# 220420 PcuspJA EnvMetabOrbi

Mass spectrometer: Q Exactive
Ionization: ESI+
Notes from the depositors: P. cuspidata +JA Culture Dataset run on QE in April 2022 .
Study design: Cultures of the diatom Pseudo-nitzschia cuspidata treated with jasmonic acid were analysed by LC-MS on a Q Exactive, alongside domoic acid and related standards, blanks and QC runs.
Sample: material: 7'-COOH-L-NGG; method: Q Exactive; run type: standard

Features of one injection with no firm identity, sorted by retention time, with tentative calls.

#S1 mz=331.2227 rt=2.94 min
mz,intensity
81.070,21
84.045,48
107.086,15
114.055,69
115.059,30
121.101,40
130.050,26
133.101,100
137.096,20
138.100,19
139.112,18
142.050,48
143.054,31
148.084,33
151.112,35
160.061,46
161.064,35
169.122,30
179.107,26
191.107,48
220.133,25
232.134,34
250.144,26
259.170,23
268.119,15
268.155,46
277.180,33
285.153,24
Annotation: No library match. Formula: undetermined. Fragments with one fitting formula: 169.122 C10H17O2+, 160.061 C6H10NO4+, 151.112 C10H15O+, 142.050 C6H8NO3+, 139.112 C9H15O+, 133.101 C10H13+, 130.050 C5H8NO3+, 114.055 C5H8NO2+, 107.086 C8H11+, 84.045 C4H6NO+, 81.070 C6H9+. Often a marker: 84.045 (glutamate or glutamine fragment); isomers are possible.

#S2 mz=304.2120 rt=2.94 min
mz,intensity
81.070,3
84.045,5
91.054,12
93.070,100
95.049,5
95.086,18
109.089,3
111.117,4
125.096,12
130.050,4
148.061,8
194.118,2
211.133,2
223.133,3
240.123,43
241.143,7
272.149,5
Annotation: Tentative composition C15H30NO5+. Another ion of the same compound would help confirm this. Confidence 0.82.
Peak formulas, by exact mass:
- 241.143 C13H21O4+
- 148.061 C5H10NO4+
- 130.050 C5H8NO3+
- 125.096 C8H13O+
- 95.086 C7H11+
- 95.049 C6H7O+
- 93.070 C7H9+
- 91.054 C7H7+
- 84.045 C4H6NO+

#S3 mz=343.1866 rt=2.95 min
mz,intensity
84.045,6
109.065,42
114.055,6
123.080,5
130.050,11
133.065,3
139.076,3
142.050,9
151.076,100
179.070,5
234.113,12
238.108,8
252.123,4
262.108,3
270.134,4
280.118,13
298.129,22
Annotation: Tentative composition C16H27N2O6+. Confidence 0.84.
Peak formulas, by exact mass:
- 298.129 C14H20NO6+
- 280.118 C14H18NO5+
- 270.134 C13H20NO5+
- 238.108 C12H16NO4+
- 234.113 C13H16NO3+
- 179.070 C10H11O3+
- 151.076 C9H11O2+
- 142.050 C6H8NO3+
- 130.050 C5H8NO3+
- 123.080 C8H11O+
- 114.055 C5H8NO2+
- 109.065 C7H9O+
- 84.045 C4H6NO+

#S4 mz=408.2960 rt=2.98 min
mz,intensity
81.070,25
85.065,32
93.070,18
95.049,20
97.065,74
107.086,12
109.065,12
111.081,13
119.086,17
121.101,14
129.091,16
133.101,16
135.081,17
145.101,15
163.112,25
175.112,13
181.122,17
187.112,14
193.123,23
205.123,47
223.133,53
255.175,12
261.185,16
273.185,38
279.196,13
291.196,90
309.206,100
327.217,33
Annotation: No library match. Formula candidates: C20H42NO7+, score 0.79. If right, neutral C20H38O7, [M+NH4]+. If C20H42NO7+: fragment formulas: 327.217 C18H31O5+, 309.206 C18H29O4+, 291.196 C18H27O3+, 279.196 C17H27O3+, 261.185 C17H25O2+, 223.133 C13H19O3+, 205.123 C13H17O2+, 193.123 C12H17O2+, 187.112 C13H15O+, 181.122 C11H17O2+, 175.112 C12H15O+, 163.112 C11H15O+, 145.101 C11H13+, 135.081 C9H11O+, 133.101 C10H13+, 129.091 C7H13O2+, 119.086 C9H11+, 111.081 C7H11O+, 109.065 C7H9O+, 107.086 C8H11+, 97.065 C6H9O+, 95.049 C6H7O+, 93.070 C7H9+, 85.065 C5H9O+, 81.070 C6H9+.

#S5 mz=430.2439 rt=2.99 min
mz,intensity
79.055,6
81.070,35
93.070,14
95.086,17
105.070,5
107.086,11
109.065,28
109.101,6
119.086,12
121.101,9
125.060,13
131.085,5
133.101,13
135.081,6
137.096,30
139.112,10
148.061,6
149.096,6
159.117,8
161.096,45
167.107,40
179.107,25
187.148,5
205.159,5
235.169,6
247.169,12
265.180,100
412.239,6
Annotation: Tentative composition C21H36NO8+. Confidence 0.59.
Peak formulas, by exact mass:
- 265.180 C16H25O3+
- 247.169 C16H23O2+
- 235.169 C15H23O2+
- 205.159 C14H21O+
- 187.148 C14H19+
- 179.107 C11H15O2+
- 167.107 C10H15O2+
- 161.096 C11H13O+
- 159.117 C12H15+
- 149.096 C10H13O+
- 148.061 C5H10NO4+
- 139.112 C9H15O+
- 135.081 C9H11O+
- 133.101 C10H13+
- 131.085 C10H11+
- 125.060 C7H9O2+
- 119.086 C9H11+
- 109.101 C8H13+
- 109.065 C7H9O+
- 107.086 C8H11+
- 105.070 C8H9+
- 95.086 C7H11+
- 93.070 C7H9+
- 81.070 C6H9+
- 79.055 C6H7+

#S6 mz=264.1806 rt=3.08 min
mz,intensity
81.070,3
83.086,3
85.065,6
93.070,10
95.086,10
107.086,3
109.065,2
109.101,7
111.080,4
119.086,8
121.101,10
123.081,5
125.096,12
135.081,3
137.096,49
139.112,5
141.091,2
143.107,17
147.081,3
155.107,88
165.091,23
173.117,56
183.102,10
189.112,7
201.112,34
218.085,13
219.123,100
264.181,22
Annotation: C12H26NO5+; most likely C12H22O5 as [M+NH4]+. No structure assigned. Confidence 0.86.
Peak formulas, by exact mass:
- 264.181 precursor
- 219.123 C10H19O5+
- 201.112 C10H17O4+
- 189.112 C9H17O4+
- 183.102 C10H15O3+
- 173.117 C9H17O3+
- 165.091 C10H13O2+
- 155.107 C9H15O2+
- 143.107 C8H15O2+
- 139.112 C9H15O+
- 125.096 C8H13O+
- 123.081 C8H11O+
- 119.086 C9H11+
- 111.080 C7H11O+
- 109.101 C8H13+
- 95.086 C7H11+
- 93.070 C7H9+
- 85.065 C5H9O+

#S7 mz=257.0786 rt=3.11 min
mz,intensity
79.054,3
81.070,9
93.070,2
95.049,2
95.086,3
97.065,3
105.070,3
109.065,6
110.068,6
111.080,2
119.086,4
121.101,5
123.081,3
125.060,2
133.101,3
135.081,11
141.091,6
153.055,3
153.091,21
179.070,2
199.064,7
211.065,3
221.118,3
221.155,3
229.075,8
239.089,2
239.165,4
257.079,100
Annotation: C10H18KO5+; most likely C10H18O5 as [M+K]+. No structure assigned. Another ion of the same compound would help confirm this. Confidence 0.83.
Peak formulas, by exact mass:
- 257.079 precursor
- 153.091 C9H13O2+
- 153.055 C8H9O3+
- 141.091 C8H13O2+
- 135.081 C9H11O+
- 133.101 C10H13+
- 125.060 C7H9O2+
- 123.081 C8H11O+
- 119.086 C9H11+
- 111.080 C7H11O+
- 109.065 C7H9O+
- 105.070 C8H9+
- 97.065 C6H9O+
- 95.086 C7H11+
- 95.049 C6H7O+
- 93.070 C7H9+
- 81.070 C6H9+
- 79.054 C6H7+

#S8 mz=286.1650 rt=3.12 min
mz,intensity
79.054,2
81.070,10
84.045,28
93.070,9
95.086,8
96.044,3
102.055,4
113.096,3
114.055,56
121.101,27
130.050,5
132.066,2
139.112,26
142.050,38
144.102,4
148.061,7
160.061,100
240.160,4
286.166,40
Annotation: C14H24NO5+; most likely C14H23NO5 as [M+H]+. No structure assigned. Confidence 0.81.
Candidates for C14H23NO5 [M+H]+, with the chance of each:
- 0.10 O=C(O)CCC(NCCC(=O)C1CCCCC1)C(=O)O (in silico)
- 0.90 something else
Peak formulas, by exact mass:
- 286.166 precursor
- 240.160 C13H22NO3+
- 160.061 C6H10NO4+
- 148.061 C5H10NO4+
- 144.102 C7H14NO2+
- 142.050 C6H8NO3+
- 139.112 C9H15O+
- 130.050 C5H8NO3+
- 114.055 C5H8NO2+
- 102.055 C4H8NO2+
- 95.086 C7H11+
- 93.070 C7H9+
- 84.045 C4H6NO+
- 81.070 C6H9+

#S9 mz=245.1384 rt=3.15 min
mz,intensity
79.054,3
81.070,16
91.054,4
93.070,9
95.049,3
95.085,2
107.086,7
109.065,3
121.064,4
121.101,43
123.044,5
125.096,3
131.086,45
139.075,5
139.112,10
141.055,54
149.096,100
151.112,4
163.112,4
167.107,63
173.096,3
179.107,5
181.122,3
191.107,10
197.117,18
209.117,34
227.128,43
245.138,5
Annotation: C12H21O5+; most likely C12H20O5 as [M+H]+. No structure assigned. Confidence 0.88.
Peak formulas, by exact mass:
- 245.138 precursor
- 227.128 C12H19O4+
- 209.117 C12H17O3+
- 197.117 C11H17O3+
- 191.107 C12H15O2+
- 179.107 C11H15O2+
- 167.107 C10H15O2+
- 149.096 C10H13O+
- 141.055 C7H9O3+
- 139.112 C9H15O+
- 139.075 C8H11O2+
- 131.086 C10H11+
- 123.044 C7H7O2+
- 121.064 C8H9O+
- 107.086 C8H11+
- 93.070 C7H9+
- 81.070 C6H9+

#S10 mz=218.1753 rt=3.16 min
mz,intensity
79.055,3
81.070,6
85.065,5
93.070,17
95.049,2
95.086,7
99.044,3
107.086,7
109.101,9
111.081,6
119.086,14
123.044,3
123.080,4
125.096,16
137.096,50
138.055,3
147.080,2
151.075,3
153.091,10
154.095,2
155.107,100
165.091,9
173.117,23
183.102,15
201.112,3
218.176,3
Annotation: C11H24NO3+; most likely C11H20O3 as [M+NH4]+. No structure assigned. Confidence 0.85.
Peak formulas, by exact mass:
- 218.176 precursor
- 173.117 C9H17O3+
- 155.107 C9H15O2+
- 125.096 C8H13O+
- 123.080 C8H11O+
- 119.086 C9H11+
- 111.081 C7H11O+
- 109.101 C8H13+
- 107.086 C8H11+
- 95.086 C7H11+
- 93.070 C7H9+
- 85.065 C5H9O+
- 81.070 C6H9+

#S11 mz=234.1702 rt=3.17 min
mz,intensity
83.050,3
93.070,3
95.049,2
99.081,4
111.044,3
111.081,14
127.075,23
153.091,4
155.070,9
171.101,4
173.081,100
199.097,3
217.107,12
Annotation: Tentative composition C11H24NO4+. Another ion of the same compound would help confirm this. Much of the strong signal is not assigned to this ion.

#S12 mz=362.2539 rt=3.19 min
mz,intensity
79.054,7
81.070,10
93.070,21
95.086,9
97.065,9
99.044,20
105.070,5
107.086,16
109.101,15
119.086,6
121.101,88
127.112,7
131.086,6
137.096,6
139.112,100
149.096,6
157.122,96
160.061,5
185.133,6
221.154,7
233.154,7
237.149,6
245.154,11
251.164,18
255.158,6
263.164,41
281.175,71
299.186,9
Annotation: Tentative composition C18H36NO6+. Confidence 0.87.
Peak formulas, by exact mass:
- 299.186 C16H27O5+
- 281.175 C16H25O4+
- 263.164 C16H23O3+
- 251.164 C15H23O3+
- 245.154 C16H21O2+
- 233.154 C15H21O2+
- 185.133 C14H17+
- 160.061 C6H10NO4+
- 157.122 C9H17O2+
- 149.096 C10H13O+
- 139.112 C9H15O+
- 131.086 C10H11+
- 127.112 C8H15O+
- 119.086 C9H11+
- 109.101 C8H13+
- 107.086 C8H11+
- 105.070 C8H9+
- 99.044 C5H7O2+
- 97.065 C6H9O+
- 95.086 C7H11+
- 93.070 C7H9+
- 81.070 C6H9+
- 79.054 C6H7+

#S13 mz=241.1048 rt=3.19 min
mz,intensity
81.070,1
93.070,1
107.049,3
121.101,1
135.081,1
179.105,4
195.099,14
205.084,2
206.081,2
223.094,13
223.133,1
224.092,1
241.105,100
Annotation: C10H18NaO5+; most likely C10H18O5 as [M+Na]+. No structure assigned. Confidence 0.76.
Peak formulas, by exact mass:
- 241.105 precursor
- 223.094 C10H16NaO4+
- 195.099 C9H16NaO3+
- 179.105 C9H16NaO2+
- 107.049 C7H7O+
- 93.070 C7H9+

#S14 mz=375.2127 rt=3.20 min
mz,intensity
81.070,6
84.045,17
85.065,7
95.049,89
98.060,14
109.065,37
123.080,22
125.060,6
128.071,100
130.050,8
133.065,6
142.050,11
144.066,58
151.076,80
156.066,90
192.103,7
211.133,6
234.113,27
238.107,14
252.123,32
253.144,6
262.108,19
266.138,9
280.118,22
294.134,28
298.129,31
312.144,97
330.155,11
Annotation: C17H31N2O7+; most likely C17H27NO7 as [M+NH4]+. No structure assigned. Confidence 0.84.
Peak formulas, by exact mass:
- 330.155 C15H24NO7+
- 312.144 C15H22NO6+
- 298.129 C14H20NO6+
- 294.134 C15H20NO5+
- 280.118 C14H18NO5+
- 266.138 C14H20NO4+
- 262.108 C14H16NO4+
- 253.144 C14H21O4+
- 211.133 C12H19O3+
- 192.103 C11H14NO2+
- 156.066 C7H10NO3+
- 151.076 C9H11O2+
- 144.066 C6H10NO3+
- 142.050 C6H8NO3+
- 133.065 C9H9O+
- 130.050 C5H8NO3+
- 128.071 C6H10NO2+
- 125.060 C7H9O2+
- 123.080 C8H11O+
- 109.065 C7H9O+
- 98.060 C5H8NO+
- 95.049 C6H7O+
- 85.065 C5H9O+
- 84.045 C4H6NO+
- 81.070 C6H9+

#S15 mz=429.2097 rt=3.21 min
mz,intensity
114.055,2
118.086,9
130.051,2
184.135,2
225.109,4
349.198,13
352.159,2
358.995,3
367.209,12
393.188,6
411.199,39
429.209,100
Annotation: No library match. Formula: undetermined. Neutral losses: H2O to 411.199, 2 H2O to 393.188.
